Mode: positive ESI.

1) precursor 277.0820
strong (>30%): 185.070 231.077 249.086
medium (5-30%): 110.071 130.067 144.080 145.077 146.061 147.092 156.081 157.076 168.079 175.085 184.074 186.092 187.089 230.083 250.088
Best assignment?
Ion formula probably C13H13N2O5+. Retention 1.5 min.
Fragment ions: 144.080 C10H10N+ | 147.092 C9H11N2+ | 156.081 C11H10N+ | 157.076 C10H9N2+ | 168.079 C12H10N+ | 175.085 C10H11N2O+ | 184.074 C12H10NO+ (CH3NO4 lost) | 185.070 C11H9N2O+ (C2H4O4 lost) | 186.092 C12H12NO+ (CHNO4 lost) | 249.086 C12H13N2O4+ (CO lost)

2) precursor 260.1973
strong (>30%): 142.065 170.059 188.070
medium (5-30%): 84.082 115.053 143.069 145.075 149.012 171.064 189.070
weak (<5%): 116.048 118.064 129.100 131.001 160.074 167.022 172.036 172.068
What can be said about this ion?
Formula: undetermined. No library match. Retention 1.5 min.

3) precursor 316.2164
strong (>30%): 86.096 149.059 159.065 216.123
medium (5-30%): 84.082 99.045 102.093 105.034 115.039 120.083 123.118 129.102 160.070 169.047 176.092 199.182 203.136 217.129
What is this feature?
Small ions: 129.102 C6H13N2O+, 86.096 C5H12N+. Formula: undetermined. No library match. Retention 1.6 min.

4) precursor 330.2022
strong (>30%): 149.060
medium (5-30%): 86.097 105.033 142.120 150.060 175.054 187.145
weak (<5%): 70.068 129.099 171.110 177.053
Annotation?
Ion formula probably C15H28N3O5+. The call may need more than this one scan. Retention 2.1 min.
Fragment ions: 105.033 C7H5O+ | 149.060 C9H9O2+

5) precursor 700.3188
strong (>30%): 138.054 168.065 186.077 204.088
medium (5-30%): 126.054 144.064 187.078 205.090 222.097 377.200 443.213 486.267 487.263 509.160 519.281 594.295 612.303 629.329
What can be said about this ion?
Small ions: 144.064 C6H10NO3+, 138.054 C7H8NO2+. Formula: undetermined. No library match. Retention 2.2 min.

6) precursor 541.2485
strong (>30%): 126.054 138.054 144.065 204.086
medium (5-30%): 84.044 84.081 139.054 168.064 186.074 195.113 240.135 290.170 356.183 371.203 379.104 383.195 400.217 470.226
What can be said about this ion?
Small ions: 144.065 C6H10NO3+, 139.054 C11H7+, 84.081 C5H10N+, 84.044 C4H6NO+. Formula: undetermined. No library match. Retention 2.4 min.

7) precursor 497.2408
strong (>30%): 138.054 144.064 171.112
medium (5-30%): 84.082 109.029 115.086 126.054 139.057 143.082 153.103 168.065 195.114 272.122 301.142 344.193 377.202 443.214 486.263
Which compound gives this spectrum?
Small ions: 168.065 C8H10NO3+, 138.054 C7H8NO2+, 126.054 C6H8NO2+, 115.086 C5H11N2O+. Formula: undetermined. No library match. Retention 2.5 min.

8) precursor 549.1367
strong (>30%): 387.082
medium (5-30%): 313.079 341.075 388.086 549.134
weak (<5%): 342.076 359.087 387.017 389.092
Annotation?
Ion C24H25N2O13+, likely [M+H]+ of C24H24N2O13; structure open. Retention 2.5 min.
Structure candidates for C24H24N2O13 [M+H]+, most likely first: Neobetanin, O=C(O)c1cc(C=CN2c3cc(O)c(OC4OC(CO)C(O)C(O)C4O)cc3CC2C(=O)O)cc(C(=O)O)n1 0.42 | other 0.58
Fragment ions: 341.075 C17H13N2O6+ | 359.087 C17H15N2O7+ | 387.082 C18H15N2O8+ | 549.134 precursor

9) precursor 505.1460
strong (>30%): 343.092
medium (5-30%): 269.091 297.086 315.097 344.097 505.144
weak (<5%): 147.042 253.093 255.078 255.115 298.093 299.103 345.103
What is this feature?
Ion C23H25N2O11+, likely [M+H]+ of C23H24N2O11; structure open. Retention 2.6 min.
Structure candidates for C23H24N2O11 [M+H]+, most likely first: O=C(O)c1cc(C=CN2CCc3cc(OC4OC(CO)C(O)C(O)C4O)c(O)cc32)cc(C(=O)O)n1 0.11 | O=C(O)c1cc(C=CN2c3cc(O)c(OC4OC(CO)C(O)C(O)C4O)cc3CC2C(=O)O)ccn1 0.10 | other 0.79
Fragment ions: 269.091 C15H13N2O3+ | 297.086 C16H13N2O4+ | 315.097 C16H15N2O5+ | 343.092 C17H15N2O6+ | 505.144 precursor

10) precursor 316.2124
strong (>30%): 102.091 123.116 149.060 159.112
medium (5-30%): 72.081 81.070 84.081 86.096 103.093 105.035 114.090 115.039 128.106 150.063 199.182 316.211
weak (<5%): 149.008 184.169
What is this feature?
Small ions: 128.106 C7H14NO+, 123.116 C9H15+, 115.039 C5H7O3+, 102.091 C5H12NO+, 86.096 C5H12N+, 84.081 C5H10N+, 81.070 C6H9+. Formula: undetermined. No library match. Retention 2.6 min.

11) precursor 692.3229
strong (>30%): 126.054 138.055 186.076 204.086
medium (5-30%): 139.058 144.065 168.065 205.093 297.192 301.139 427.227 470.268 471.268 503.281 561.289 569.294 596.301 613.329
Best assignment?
Small ions: 168.065 C8H10NO3+, 144.065 C6H10NO3+. Formula: undetermined. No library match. Retention 2.8 min.

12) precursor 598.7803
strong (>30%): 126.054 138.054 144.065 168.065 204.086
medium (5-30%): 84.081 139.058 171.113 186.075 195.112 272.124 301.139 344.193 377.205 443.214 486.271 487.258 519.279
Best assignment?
Small ions: 168.065 C8H10NO3+, 144.065 C6H10NO3+, 84.081 C5H10N+. Formula: undetermined. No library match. Retention 2.9 min.

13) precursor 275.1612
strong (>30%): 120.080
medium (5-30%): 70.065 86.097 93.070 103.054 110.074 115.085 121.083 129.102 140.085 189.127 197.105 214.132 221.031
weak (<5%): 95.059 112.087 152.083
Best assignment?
Small ions: 129.102 C6H13N2O+, 93.070 C7H9+, 70.065 C4H8N+. Formula: undetermined. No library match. Retention 2.9 min.

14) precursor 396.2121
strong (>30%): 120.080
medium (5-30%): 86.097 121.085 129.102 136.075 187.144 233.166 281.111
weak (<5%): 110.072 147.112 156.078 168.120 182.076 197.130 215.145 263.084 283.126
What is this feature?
Small ions: 136.075 C8H10NO+, 129.102 C6H13N2O+, 120.080 C8H10N+. Formula: undetermined. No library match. Retention 2.9 min.

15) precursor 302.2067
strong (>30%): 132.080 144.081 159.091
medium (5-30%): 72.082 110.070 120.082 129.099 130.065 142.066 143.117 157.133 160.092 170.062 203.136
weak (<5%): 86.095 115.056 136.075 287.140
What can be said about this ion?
Ion C14H28N3O4+, likely [M+H]+ of C14H27N3O4; structure open. Retention 3.0 min.
Fragment ions: 86.095 C5H12N+ | 130.065 C9H8N+ | 132.080 C9H10N+ | 136.075 C8H10NO+ | 143.117 C7H15N2O+ | 144.081 C10H10N+ | 157.133 C8H17N2O+ | 159.091 C10H11N2+

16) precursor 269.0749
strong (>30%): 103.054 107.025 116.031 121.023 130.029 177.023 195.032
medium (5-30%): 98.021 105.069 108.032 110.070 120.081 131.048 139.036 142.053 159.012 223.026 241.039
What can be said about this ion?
Small ions: 103.054 C8H7+. Formula: undetermined. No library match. Retention 3.0 min.

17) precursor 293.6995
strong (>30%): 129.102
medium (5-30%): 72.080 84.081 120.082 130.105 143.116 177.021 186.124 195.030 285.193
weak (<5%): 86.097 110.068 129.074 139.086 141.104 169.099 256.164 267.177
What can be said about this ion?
Small ions: 84.081 C5H10N+, 72.080 C4H10N+. Formula: undetermined. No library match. Retention 3.1 min.

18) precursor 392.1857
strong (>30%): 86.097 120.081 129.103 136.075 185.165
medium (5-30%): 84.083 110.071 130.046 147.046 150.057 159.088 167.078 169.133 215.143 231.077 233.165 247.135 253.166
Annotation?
Small ions: 169.133 C9H17N2O+, 136.075 C8H10NO+, 120.081 C8H10N+, 86.097 C5H12N+. Formula: undetermined. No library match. Retention 3.1 min.

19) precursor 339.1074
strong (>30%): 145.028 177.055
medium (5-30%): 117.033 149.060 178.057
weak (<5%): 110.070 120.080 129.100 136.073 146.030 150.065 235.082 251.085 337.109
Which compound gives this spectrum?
Tentatively 4-P-Coumaroylquinic acid, O=C(C=Cc1ccc(O)cc1)OC1C(O)CC(O)(C(=O)O)CC1O or a related isomer (C16H18O8, [M+H]+). A better scan would help confirm this. Retention 3.1 min.
Structure candidates for C16H18O8 [M+H]+, most likely first: O=C(C=Cc1ccc(O)cc1)OC1CC(O)(C(=O)O)CC(O)C1O 0.30 | 4-P-Coumaroylquinic acid, O=C(C=Cc1ccc(O)cc1)OC1C(O)CC(O)(C(=O)O)CC1O 0.11 | other 0.59
Fragment ions: 117.033 C8H5O+ | 145.028 C9H5O2+ | 149.060 C9H9O2+ | 177.055 C10H9O3+

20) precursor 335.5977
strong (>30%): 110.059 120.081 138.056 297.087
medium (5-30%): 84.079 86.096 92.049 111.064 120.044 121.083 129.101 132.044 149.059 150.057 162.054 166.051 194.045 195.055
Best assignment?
Small ions: 120.081 C8H10N+, 110.059 C6H8NO+, 92.049 C6H6N+, 86.096 C5H12N+. Formula: undetermined. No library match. Retention 3.2 min.

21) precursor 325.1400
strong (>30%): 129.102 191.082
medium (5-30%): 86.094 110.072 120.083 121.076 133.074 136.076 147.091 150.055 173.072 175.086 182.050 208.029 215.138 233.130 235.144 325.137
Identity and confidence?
Ion formula probably C15H21N2O6+. A better scan would help confirm this. Retention 3.2 min.

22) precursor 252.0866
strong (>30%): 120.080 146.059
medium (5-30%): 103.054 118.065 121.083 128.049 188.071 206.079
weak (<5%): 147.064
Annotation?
[M+H]+ of C12H13NO5; best candidate, uncertain: n-carboxyacetyl-d-phenylalanine, O=C(O)CC(=O)NC(Cc1ccccc1)C(=O)O. Retention 3.2 min.
Structure candidates for C12H13NO5 [M+H]+, most likely first: n-carboxyacetyl-d-phenylalanine, O=C(O)CC(=O)NC(Cc1ccccc1)C(=O)O 0.52 | other 0.48
Fragment ions: 103.054 C8H7+ | 118.065 C8H8N+ | 120.080 C8H10N+ | 128.049 C9H6N+ | 146.059 C9H8NO+ | 188.071 C11H10NO2+ (CH2O2 + H2O lost)

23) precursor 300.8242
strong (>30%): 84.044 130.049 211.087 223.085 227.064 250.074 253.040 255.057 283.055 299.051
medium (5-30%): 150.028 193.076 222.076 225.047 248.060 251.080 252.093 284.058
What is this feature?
Small ions: 84.044 C4H6NO+. Formula: undetermined. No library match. Retention 3.3 min.

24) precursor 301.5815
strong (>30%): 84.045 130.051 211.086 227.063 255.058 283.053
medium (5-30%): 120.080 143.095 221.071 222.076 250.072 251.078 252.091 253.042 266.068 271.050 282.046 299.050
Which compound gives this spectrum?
Small ions: 84.045 C4H6NO+. Formula: undetermined. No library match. Retention 3.3 min.

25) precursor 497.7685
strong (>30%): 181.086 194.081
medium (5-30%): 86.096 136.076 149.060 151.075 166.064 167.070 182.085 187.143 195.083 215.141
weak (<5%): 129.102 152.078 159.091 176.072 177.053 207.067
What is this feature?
Small ions: 151.075 C9H11O2+, 136.076 C8H10NO+, 86.096 C5H12N+. Formula: undetermined. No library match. Retention 3.4 min.

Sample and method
Source given for the study: food metagenome
Mass spectrometer: maXis
This injection: material: kvaass; method: dilution 1x
Project: GFOP - subsets - Qemistree
Tags: food, global foodomics
Accession: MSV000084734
